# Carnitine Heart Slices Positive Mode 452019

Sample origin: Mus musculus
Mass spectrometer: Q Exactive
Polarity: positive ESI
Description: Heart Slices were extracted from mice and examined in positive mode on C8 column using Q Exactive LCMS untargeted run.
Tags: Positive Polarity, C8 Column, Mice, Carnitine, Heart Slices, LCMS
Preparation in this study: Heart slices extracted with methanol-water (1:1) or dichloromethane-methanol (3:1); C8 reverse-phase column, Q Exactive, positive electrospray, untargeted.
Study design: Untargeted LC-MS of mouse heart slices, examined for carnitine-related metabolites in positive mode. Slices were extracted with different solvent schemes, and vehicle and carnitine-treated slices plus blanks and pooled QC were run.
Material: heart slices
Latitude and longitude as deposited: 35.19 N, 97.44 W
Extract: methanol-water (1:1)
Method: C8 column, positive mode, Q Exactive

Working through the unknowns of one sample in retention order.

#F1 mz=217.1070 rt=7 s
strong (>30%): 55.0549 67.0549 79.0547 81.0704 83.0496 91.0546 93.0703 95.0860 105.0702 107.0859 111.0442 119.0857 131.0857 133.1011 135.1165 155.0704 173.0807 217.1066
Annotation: Tentatively Lactone G (AA-DEG), O=C1CCCCC(=O)OCCOCCO1 or a related isomer (C10H16O5, [M+H]+). A better scan would help confirm this. Confidence 0.58.
Fragment ions: 55.0549 = C4H7+ (loss of C6H10O5) | 67.0549 = C5H7+ (loss of C5H10O5) | 79.0547 = C6H7+ (loss of C4H10O5) | 81.0704 = C6H9+ (loss of C4H8O5) | 83.0496 = C5H7O+ (loss of C5H10O4) | 91.0546 = C7H7+ (loss of C3H10O5) | 93.0703 = C7H9+ (loss of C3H8O5) | 95.0860 = C7H11+ (loss of C3H6O5) | 105.0702 = C8H9+ (loss of C2H8O5) | 107.0859 = C8H11+ (loss of C2H6O5) | 111.0442 = C6H7O2+ (loss of C4H10O3) | 119.0857 = C9H11+ (loss of CH6O5) | 155.0704 = C8H11O3+ (loss of C2H6O2) | 173.0807 = C8H13O4+ (loss of C2H4O) | 217.1066 = precursor
Structure candidates, most likely first: 0.25 Lactone G (AA-DEG), O=C1CCCCC(=O)OCCOCCO1 as [M+H]+ | 0.11 bis(2-hydroxyethyl) hexanedioate, O=C(CCCCC(=O)OCCO)OCCO as [M+H-H2O]+ | 0.64 not listed

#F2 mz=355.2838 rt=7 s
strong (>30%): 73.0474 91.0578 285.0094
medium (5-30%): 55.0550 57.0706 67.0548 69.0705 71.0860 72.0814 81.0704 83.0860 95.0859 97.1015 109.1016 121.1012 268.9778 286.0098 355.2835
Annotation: Likely formula C21H38O4 ([M+H]+, ion C21H39O4+). Some main peaks are unassigned, so the spectrum may be mixed.

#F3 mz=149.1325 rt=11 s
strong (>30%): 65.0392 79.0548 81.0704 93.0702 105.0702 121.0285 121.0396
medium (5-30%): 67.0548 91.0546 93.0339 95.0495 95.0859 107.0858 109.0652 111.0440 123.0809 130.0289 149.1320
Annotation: The ion is C11H17+. Confidence 1.00.
Fragment ions: 65.0392 = C5H5+ (loss of C6H12) | 67.0548 = C5H7+ (loss of C6H10) | 79.0548 = C6H7+ (loss of C5H10) | 81.0704 = C6H9+ (loss of C5H8) | 91.0546 = C7H7+ (loss of C4H10) | 93.0702 = C7H9+ (loss of C4H8) | 95.0859 = C7H11+ (loss of C4H6) | 105.0702 = C8H9+ (loss of C3H8) | 107.0858 = C8H11+ (loss of C3H6) | 149.1320 = precursor

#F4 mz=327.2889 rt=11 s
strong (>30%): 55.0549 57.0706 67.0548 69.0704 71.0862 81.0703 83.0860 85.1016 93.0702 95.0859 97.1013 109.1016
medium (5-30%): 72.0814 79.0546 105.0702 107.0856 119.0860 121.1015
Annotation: Best ion formula, uncertain: C20H39O3+. Confidence 0.71.
Fragment ions: 55.0549 = C4H7+ | 57.0706 = C4H9+ | 67.0548 = C5H7+ | 69.0704 = C5H9+ | 71.0862 = C5H11+ | 79.0546 = C6H7+ | 81.0703 = C6H9+ | 83.0860 = C6H11+ | 85.1016 = C6H13+ | 93.0702 = C7H9+ | 95.0859 = C7H11+ | 97.1013 = C7H13+ | 105.0702 = C8H9+ | 107.0856 = C8H11+ | 109.1016 = C8H13+ | 119.0860 = C9H11+ | 121.1015 = C9H13+

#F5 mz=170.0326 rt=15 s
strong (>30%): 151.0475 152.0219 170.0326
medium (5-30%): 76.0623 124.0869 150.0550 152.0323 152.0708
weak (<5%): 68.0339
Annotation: [M+K]+ of C4H9N3O2, probably Creatine, CN(CC(=O)O)C(=N)N. Likely class: Carboxylic acids and derivatives. This ion alone may not settle the call. Confidence 0.73.
Fragment ions: 152.0219 = C4H7KN3O+ (loss of H2O) | 170.0326 = precursor

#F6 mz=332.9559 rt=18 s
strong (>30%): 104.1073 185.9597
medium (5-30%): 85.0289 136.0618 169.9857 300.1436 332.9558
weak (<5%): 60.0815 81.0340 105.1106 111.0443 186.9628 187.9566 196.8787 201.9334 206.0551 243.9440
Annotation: Fragments with one fitting formula: 104.1073 C5H14NO+, 85.0289 C4H5O2+. Commonly read as 104.1073 (choline), though other structures fit.

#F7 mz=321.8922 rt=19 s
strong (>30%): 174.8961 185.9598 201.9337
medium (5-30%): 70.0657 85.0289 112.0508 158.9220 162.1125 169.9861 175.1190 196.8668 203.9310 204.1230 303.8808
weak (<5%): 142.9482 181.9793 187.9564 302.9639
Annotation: Reads as inorganic or metal-containing ion. Confidence 0.80.

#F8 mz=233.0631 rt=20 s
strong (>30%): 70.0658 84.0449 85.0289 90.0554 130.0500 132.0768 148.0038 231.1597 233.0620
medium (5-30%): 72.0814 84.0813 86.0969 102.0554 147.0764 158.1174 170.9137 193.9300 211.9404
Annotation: Fragments with one fitting formula: 130.0500 C5H8NO3+, 102.0554 C4H8NO2+, 90.0554 C3H8NO2+, 84.0449 C4H6NO+, 70.0658 C4H8N+. Commonly read as 84.0449 (glutamate or glutamine fragment), 70.0658 (proline immonium), though other structures fit.

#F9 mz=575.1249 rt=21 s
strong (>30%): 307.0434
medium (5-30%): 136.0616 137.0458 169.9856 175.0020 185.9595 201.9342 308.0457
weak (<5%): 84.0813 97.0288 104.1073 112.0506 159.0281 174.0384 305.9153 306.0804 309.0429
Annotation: Unassigned.

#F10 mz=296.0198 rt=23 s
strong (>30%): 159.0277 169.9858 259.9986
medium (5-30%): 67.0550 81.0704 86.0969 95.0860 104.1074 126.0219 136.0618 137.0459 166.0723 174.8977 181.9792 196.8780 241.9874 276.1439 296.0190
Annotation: Fragments with one fitting formula: 95.0860 C7H11+, 86.0969 C5H12N+, 81.0704 C6H9+, 67.0550 C5H7+. Commonly read as 86.0969 (leucine or isoleucine immonium), though other structures fit.

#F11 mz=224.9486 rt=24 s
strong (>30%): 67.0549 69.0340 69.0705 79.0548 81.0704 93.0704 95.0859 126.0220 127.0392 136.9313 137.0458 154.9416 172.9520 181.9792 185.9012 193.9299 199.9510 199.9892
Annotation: Reads as inorganic or metal-containing ion. Confidence 0.80.

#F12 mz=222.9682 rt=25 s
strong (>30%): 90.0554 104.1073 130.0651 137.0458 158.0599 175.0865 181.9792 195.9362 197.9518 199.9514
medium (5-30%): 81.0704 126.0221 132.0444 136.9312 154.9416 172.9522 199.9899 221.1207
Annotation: Not annotated.

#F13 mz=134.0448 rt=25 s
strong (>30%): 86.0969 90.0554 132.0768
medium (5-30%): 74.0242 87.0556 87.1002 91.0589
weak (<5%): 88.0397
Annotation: Likely formula C4H7NO4 ([M+H]+, ion C4H8NO4+). Some main peaks are unassigned, so the spectrum may be mixed.

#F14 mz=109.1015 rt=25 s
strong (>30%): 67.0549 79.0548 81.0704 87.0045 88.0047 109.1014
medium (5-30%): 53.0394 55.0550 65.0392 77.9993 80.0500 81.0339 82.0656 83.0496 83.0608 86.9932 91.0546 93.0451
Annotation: The ion is C8H13+.

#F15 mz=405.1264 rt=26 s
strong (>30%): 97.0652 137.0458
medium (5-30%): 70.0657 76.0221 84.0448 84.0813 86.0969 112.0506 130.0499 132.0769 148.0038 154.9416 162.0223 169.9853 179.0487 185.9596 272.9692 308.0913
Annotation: Fragments with one fitting formula: 130.0499 C5H8NO3+, 112.0506 C4H6N3O+, 97.0652 C6H9O+, 86.0969 C5H12N+, 84.0813 C5H10N+, 84.0448 C4H6NO+, 70.0657 C4H8N+. Commonly read as 86.0969 (leucine or isoleucine immonium), 84.0448 (glutamate or glutamine fragment), though other structures fit.

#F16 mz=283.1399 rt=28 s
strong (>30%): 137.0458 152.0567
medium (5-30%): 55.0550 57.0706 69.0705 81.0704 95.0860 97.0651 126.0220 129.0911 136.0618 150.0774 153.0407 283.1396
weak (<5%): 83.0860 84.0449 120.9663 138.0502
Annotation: Fragments with one fitting formula: 81.0704 C6H9+, 69.0705 C5H9+, 57.0706 C4H9+, 55.0550 C4H7+.

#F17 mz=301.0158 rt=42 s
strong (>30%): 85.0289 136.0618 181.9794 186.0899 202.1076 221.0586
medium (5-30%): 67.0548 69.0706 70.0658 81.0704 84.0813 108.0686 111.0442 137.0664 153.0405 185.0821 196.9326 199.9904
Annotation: Fragments with one fitting formula: 85.0289 C4H5O2+, 84.0813 C5H10N+, 81.0704 C6H9+, 70.0658 C4H8N+, 69.0706 C5H9+, 67.0548 C5H7+. Commonly read as 84.0813 (lysine or pipecolate immonium), though other structures fit.

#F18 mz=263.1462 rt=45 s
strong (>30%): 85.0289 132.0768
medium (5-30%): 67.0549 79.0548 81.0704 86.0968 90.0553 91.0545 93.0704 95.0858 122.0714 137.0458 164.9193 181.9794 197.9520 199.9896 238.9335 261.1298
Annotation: Best ion formula, uncertain: C8H19N6O4+. The call may need more than this one scan. Confidence 0.67.
Fragment ions: 85.0289 = C4H5O2+ (loss of C4H14N6O2) | 86.0968 = C5H12N+ (loss of C3H7N5O4) | 90.0553 = C3H8NO2+ (loss of C5H11N5O2) | 122.0714 = C6H8N3+ (loss of C2H11N3O4) | 132.0768 = C4H10N3O2+ (loss of C4H9N3O2) | 137.0458 = C5H5N4O+ (loss of C3H14N2O3)

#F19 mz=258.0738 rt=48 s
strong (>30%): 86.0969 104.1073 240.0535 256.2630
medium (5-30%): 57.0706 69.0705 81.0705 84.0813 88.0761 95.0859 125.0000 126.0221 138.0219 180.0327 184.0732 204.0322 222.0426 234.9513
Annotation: Tentatively pantothenic acid, CC(C)(CO)C(O)C(=O)NCCC(=O)O or a related isomer (C9H17NO5, [M+K]+). This ion alone may not settle the call. Confidence 0.50.
Fragment ions: 57.0706 = C4H9+ | 69.0705 = C5H9+ (loss of C4H8KNO5) | 81.0705 = C6H9+ (loss of C3H8KNO5) | 84.0813 = C5H10N+ (loss of C4H7KO5) | 86.0969 = C5H12N+ (loss of C4H5KO5) | 88.0761 = C4H10NO+ (loss of C5H7KO4) | 95.0859 = C7H11+ (loss of C2H6KNO5) | 104.1073 = C5H14NO+ (loss of C4H3KO4) | 125.0000 = C4H6KO2+ (loss of C5H11NO3)

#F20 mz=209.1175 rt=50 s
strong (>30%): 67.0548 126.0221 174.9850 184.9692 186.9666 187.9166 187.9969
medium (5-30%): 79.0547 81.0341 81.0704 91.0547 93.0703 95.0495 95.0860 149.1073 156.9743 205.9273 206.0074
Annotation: Best ion formula, uncertain: C12H17O3+. Some main peaks are unassigned, so the spectrum may be mixed.

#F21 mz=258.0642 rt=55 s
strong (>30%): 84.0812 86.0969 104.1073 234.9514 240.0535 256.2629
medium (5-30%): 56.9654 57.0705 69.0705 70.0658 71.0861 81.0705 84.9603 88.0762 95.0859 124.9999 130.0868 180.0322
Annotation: Fragments with one fitting formula: 130.0868 C6H12NO2+, 104.1073 C5H14NO+, 95.0859 C7H11+, 88.0762 C4H10NO+, 86.0969 C5H12N+, 84.0812 C5H10N+, 81.0705 C6H9+, 71.0861 C5H11+, 70.0658 C4H8N+, 69.0705 C5H9+, 57.0705 C4H9+. Commonly read as 104.1073 (choline), 84.0812 (lysine or pipecolate immonium), though other structures fit.

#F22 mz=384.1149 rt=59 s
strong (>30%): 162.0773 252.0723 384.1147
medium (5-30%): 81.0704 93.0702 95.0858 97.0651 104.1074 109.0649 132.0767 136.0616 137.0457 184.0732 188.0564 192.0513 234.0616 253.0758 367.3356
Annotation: [M+H]+ of C14H17N5O8, probably S-N6-succinyladenosine, O=C(O)CC(Nc1ncnc2c1ncn2C1OC(CO)C(O)C1O)C(=O)O. Confidence 0.82.
Fragment ions: 81.0704 = C6H9+ | 93.0702 = C7H9+ | 95.0858 = C7H11+ | 97.0651 = C6H9O+ | 109.0649 = C7H9O+ | 132.0767 = C4H10N3O2+ | 234.0616 = C8H12NO7+ (loss of C6H6N4O) | 384.1147 = precursor
Structure candidates for C14H17N5O8 [M+H]+, most likely first: 0.82 S-N6-succinyladenosine, O=C(O)CC(Nc1ncnc2c1ncn2C1OC(CO)C(O)C1O)C(=O)O | 0.18 not listed

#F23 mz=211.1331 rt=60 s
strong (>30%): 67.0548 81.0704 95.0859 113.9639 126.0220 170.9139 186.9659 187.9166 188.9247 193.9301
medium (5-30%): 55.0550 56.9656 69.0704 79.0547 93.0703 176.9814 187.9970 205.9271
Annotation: Best ion formula, uncertain: C12H19O3+. A better scan would help confirm this. Some main peaks are unassigned, so the spectrum may be mixed.

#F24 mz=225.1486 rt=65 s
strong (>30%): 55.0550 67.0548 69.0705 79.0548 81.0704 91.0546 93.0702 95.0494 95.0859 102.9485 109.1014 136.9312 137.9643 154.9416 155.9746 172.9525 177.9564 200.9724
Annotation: Best ion formula, uncertain: C13H21O3+. A better scan would help confirm this. Confidence 0.83.
Fragment ions: 55.0550 = C4H7+ (loss of C9H14O3) | 67.0548 = C5H7+ (loss of C8H14O3) | 69.0705 = C5H9+ (loss of C8H12O3) | 79.0548 = C6H7+ (loss of C7H14O3) | 81.0704 = C6H9+ (loss of C7H12O3) | 91.0546 = C7H7+ (loss of C6H14O3) | 93.0702 = C7H9+ (loss of C6H12O3) | 95.0494 = C6H7O+ (loss of C7H14O2) | 95.0859 = C7H11+ (loss of C6H10O3) | 109.1014 = C8H13+ (loss of C5H8O3)

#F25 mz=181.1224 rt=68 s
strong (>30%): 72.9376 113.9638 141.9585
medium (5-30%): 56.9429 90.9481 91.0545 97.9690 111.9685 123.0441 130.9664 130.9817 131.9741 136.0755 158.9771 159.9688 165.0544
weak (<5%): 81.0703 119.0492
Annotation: Best ion formula, uncertain: C11H17O2+. This ion alone may not settle the call. Some main peaks are unassigned, so the spectrum may be mixed.
